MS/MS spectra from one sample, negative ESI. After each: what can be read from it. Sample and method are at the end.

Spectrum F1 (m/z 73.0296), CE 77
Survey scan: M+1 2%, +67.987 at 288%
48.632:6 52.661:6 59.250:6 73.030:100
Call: Best ion formula, uncertain: C3H5O2-. A better scan would help confirm this. It comes off at 17.8 min.

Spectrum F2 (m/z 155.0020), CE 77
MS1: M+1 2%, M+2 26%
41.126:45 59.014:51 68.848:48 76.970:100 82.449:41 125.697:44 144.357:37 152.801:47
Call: Best ion formula, uncertain: C3H7O5S-. It comes off at 17.9 min.

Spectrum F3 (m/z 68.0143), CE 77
46.993:10 50.004:55[C3N- (H2O lost)] 68.014:100[C3H2NO- (precursor)]
Call: C3H2NO-; most likely C3H3NO as [M-H]-. No structure assigned. (p = 0.91). It comes off at 17.8 min.

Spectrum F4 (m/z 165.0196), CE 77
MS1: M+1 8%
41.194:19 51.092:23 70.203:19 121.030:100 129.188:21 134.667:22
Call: Composition C8H5O4-; not identified further. A better scan would help confirm this. Much of the strong signal is not assigned to this ion. It comes off at 17.8 min.

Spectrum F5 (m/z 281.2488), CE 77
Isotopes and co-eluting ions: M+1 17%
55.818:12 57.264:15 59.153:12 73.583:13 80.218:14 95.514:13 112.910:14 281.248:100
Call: Composition C18H33O2-; not identified further. A better scan would help confirm this. It comes off at 17.8 min.

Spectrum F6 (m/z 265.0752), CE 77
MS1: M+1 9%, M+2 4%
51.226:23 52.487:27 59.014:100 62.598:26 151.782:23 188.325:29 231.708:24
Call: Composition C10H17O6S-; not identified further. A better scan would help confirm this. Much of the strong signal is not assigned to this ion. It comes off at 17.8 min.

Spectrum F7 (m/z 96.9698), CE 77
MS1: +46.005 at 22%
78.959:100[CClO2- (H2O lost)] 85.754:13 96.970:32[CH2ClO3- (precursor)]
Call: Best ion formula, uncertain: CH2ClO3-. A better scan would help confirm this. (p = 0.85). It comes off at 17.8 min.
Structure candidates for CH3ClO3 [M-H]-, most likely first: chloromethanetriol, OC(O)(O)Cl, p=0.18; other, p=0.82

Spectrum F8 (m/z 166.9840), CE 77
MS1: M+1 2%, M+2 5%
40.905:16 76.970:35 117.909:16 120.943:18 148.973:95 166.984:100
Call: Likely inorganic or metal-containing ion. (p = 0.65). It comes off at 17.8 min.

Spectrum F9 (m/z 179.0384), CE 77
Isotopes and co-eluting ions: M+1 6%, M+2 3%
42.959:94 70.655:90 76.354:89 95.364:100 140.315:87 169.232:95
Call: Best ion formula, uncertain: C6H11O4S-. A better scan would help confirm this. Much of the strong signal is not assigned to this ion. It comes off at 17.8 min.

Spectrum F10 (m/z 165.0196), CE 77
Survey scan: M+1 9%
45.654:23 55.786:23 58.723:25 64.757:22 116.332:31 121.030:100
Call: Composition C8H5O4-; not identified further. A better scan would help confirm this. Much of the strong signal is not assigned to this ion. It comes off at 17.9 min.

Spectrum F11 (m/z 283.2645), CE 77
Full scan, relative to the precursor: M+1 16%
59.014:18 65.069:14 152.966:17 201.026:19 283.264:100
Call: C18H35O2-; most likely C18H36O2 as [M-H]-. No structure assigned. It comes off at 17.8 min.

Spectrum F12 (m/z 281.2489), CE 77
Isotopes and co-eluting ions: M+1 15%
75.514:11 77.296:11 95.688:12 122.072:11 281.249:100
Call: Composition C18H33O2-; not identified further. A better scan would help confirm this. It comes off at 17.8 min.

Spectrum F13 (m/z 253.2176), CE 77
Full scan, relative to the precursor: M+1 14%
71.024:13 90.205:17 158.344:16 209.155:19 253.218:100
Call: Composition C16H29O2-; not identified further. A better scan would help confirm this. It comes off at 17.8 min.

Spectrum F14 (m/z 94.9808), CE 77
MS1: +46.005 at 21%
61.157:5 76.970:100[CHO2S- (H2O lost)] 94.981:44[CH3O3S- (precursor)]
Call: CH3O3S-; most likely CH4O3S as [M-H]-. No structure assigned. A better scan would help confirm this. (p = 0.78). It comes off at 17.8 min.
Structure candidates for CH4O3S [M-H]-, most likely first: Methanesulfonic acid, CS(=O)(=O)O, p=0.29; C=S(=O)(O)O, p=0.04; hydroxymethanesulfinic acid, O=S(O)CO, p=0.03; other, p=0.64

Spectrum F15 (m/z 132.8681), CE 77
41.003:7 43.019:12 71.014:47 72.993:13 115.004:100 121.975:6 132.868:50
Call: No confident formula. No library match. The spectrum may be mixed. It comes off at 17.8 min.

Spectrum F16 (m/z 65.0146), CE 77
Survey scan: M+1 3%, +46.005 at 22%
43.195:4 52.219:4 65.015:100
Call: Composition C3HN2-; not identified further. A better scan would help confirm this. It comes off at 17.8 min.

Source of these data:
Source: Escherichia coli
Instrument: Thermo Orbitrap Exploris 240
Material: bacterial cell pellet
Dose: 4x MIC
Time: 4 h
Strain: clinical isolate
Title: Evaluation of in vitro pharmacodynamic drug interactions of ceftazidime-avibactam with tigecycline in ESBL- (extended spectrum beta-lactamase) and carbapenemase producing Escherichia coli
